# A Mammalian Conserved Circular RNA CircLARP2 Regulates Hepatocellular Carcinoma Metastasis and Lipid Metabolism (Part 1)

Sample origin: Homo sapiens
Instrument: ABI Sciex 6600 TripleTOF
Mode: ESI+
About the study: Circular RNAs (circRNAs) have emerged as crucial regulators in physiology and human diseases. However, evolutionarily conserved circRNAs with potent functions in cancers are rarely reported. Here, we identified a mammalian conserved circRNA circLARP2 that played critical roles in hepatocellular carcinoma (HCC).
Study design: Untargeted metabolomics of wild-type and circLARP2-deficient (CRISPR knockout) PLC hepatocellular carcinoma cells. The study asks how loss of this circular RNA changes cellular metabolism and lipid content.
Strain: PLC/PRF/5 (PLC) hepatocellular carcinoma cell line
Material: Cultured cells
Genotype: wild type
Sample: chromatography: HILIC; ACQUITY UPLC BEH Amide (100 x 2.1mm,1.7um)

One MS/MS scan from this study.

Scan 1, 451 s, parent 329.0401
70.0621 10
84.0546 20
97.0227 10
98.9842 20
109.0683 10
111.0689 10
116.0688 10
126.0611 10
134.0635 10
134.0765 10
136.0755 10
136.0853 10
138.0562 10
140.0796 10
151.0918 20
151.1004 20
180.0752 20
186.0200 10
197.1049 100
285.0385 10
Ion formula C10H14N2NaO7S+; adduct and structure open. This ion alone may not settle the call. Much of the strong signal is not assigned to this ion. The spectrum may be mixed.
